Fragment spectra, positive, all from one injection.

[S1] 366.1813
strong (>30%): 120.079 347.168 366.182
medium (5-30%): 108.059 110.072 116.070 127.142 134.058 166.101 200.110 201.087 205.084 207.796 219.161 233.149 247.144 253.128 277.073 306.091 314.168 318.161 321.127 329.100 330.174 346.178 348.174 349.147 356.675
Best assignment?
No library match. No formula scored well. Low-mass fragments fit 120.079 C8H10N+, 116.070 C5H10NO2+. Observed at 2.2 min.

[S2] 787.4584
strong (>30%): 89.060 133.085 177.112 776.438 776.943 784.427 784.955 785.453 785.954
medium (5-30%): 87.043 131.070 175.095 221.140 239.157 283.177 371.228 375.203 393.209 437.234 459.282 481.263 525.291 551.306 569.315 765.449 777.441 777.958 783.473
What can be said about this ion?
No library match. No formula scored well. Low-mass fragments fit 131.070 C6H11O3+, 89.060 C4H9O2+, 87.043 C4H7O2+. Observed at 3.6 min.

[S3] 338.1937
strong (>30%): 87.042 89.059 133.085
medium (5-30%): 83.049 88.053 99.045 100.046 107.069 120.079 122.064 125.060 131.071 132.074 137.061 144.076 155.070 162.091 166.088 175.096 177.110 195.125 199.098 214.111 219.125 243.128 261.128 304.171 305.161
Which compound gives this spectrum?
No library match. No formula scored well. Low-mass fragments fit 155.070 C8H11O3+, 125.060 C7H9O2+, 89.059 C4H9O2+. Observed at 3.0 min.

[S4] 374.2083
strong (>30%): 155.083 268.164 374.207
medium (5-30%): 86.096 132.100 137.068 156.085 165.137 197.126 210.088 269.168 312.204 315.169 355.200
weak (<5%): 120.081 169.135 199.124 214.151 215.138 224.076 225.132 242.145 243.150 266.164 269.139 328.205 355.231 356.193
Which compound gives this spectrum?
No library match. No formula scored well. Low-mass fragments fit 120.081 C8H10N+, 86.096 C5H12N+. Observed at 2.7 min.

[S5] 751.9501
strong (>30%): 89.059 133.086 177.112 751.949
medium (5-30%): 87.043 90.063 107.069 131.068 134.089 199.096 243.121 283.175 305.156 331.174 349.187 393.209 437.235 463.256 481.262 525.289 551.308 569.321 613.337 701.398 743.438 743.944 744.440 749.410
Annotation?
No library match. No formula scored well. Low-mass fragments fit 133.086 C6H13O3+, 107.069 C4H11O3+, 89.059 C4H9O2+, 87.043 C4H7O2+. Observed at 3.5 min.

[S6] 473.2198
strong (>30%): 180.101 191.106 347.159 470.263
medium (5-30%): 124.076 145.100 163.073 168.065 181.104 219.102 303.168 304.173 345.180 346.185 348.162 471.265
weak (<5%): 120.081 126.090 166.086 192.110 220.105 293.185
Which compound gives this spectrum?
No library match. No formula scored well. Low-mass fragments fit 145.100 C11H13+, 124.076 C7H10NO+. Observed at 3.6 min.

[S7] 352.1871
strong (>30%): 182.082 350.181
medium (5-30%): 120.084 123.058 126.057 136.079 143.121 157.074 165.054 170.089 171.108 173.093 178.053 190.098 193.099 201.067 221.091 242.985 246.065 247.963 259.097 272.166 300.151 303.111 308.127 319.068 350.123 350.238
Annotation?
Best ion formula, uncertain: C17H26N3O5+. Observed at 2.4 min.

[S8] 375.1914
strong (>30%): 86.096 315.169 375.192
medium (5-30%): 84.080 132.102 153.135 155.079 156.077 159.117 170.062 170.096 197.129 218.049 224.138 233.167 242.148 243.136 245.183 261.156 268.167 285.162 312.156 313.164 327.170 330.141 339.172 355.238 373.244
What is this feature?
Best ion formula, uncertain: C20H27N2O5+. Observed at 2.7 min.

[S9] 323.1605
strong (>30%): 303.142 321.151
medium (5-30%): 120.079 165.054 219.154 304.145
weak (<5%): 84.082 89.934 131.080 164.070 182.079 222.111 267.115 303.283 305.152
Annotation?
Best ion formula, uncertain: C16H23N2O5+. The call may need more than this one scan. Much of the strong signal is not assigned to this ion. Observed at 1.9 min.

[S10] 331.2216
strong (>30%): 186.148 [C10H20NO2+] 331.223 [C16H31N2O5+ precursor]
medium (5-30%): 116.072 168.138 [C10H18NO+] 187.146 196.134 215.140 263.148
weak (<5%): 86.097 [C5H12N+] 87.042 87.099 89.059 [C4H9O2+] 112.080 142.121 144.083 191.090 197.132 [C15H17+] 215.019 220.128 224.076 231.180 239.155 251.146 267.099 294.074 310.118 313.210 [C16H29N2O4+ loss of H2O] 329.192
Best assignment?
Best ion formula, uncertain: C16H31N2O5+. The call may need more than this one scan. Observed at 2.2 min.
Candidates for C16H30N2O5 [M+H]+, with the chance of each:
  NC(CCCCNC(=O)CCCCCCCCC(=O)O)C(=O)O (in silico) 0.07
  NCCCCC(NC(=O)CCCCCCCCC(=O)O)C(=O)O (in silico) 0.05
  other 0.88

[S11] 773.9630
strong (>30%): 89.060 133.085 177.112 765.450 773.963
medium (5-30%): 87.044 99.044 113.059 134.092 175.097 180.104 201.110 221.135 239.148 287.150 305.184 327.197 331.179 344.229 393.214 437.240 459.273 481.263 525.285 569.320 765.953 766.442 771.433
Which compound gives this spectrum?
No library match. No formula scored well. Low-mass fragments fit 89.060 C4H9O2+, 87.044 C4H7O2+. Observed at 3.5 min.

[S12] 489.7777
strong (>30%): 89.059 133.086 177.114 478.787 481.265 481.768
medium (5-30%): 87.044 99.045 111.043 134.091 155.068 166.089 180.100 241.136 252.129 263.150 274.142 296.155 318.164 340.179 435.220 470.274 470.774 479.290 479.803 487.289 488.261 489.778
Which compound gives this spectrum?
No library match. No formula scored well. Low-mass fragments fit 133.086 C6H13O3+, 89.059 C4H9O2+, 87.044 C4H7O2+. Observed at 3.3 min.

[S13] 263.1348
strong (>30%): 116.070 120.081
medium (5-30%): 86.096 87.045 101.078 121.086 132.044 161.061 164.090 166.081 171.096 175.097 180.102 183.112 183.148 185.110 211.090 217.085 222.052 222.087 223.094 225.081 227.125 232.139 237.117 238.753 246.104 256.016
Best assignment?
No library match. No formula scored well. Low-mass fragments fit 120.081 C8H10N+, 116.070 C5H10NO2+, 86.096 C5H12N+. Observed at 2.3 min.

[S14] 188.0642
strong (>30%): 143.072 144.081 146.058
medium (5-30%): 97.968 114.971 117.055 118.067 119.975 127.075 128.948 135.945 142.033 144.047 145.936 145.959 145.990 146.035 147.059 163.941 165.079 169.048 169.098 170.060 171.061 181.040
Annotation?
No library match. No formula scored well. Observed at 1.5 min.

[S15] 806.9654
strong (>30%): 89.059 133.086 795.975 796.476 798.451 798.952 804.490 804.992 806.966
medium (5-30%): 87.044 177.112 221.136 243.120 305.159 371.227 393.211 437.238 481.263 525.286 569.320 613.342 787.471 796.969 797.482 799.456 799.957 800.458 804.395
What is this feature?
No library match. No formula scored well. Low-mass fragments fit 133.086 C6H13O3+, 89.059 C4H9O2+, 87.044 C4H7O2+. Observed at 3.6 min.

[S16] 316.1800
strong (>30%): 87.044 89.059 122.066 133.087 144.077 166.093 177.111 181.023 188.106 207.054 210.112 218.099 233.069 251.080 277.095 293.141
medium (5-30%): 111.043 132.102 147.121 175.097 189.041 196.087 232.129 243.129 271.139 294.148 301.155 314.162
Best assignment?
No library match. No formula scored well. Low-mass fragments fit 132.102 C6H14NO2+, 89.059 C4H9O2+, 87.044 C4H7O2+. Observed at 2.9 min.

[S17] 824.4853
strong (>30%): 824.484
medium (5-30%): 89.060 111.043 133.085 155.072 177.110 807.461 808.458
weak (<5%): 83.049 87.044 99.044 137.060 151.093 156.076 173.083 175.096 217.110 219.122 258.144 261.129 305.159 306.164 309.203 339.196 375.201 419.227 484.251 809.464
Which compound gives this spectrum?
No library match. No formula scored well. Low-mass fragments fit 137.060 C8H9O2+, 99.044 C5H7O2+, 89.060 C4H9O2+, 87.044 C4H7O2+, 83.049 C5H7O+. Observed at 3.2 min.

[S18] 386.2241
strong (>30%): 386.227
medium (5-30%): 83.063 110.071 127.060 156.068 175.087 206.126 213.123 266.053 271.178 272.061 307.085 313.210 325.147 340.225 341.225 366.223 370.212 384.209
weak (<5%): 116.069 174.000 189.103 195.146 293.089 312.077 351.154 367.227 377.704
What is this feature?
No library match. No formula scored well. Low-mass fragments fit 116.069 C5H10NO2+, 110.071 C5H8N3+. Observed at 2.2 min.

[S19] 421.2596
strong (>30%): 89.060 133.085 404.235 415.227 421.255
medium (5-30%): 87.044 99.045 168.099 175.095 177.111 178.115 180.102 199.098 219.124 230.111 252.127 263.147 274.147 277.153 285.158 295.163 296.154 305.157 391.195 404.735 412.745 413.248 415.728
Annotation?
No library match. No formula scored well. Low-mass fragments fit 99.045 C5H7O2+, 89.060 C4H9O2+, 87.044 C4H7O2+. Observed at 3.2 min.

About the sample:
Source: Homo sapiens
Mass spectrometer: maXis impact HD
Preparation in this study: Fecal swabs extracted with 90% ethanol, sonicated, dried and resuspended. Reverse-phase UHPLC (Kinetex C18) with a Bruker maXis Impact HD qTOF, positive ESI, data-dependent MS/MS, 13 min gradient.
Material: stool (fecal swab)
Method: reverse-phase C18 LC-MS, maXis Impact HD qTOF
Extract: 90% ethanol-water
Data set: American Gut Phase 1 - Metabolomics
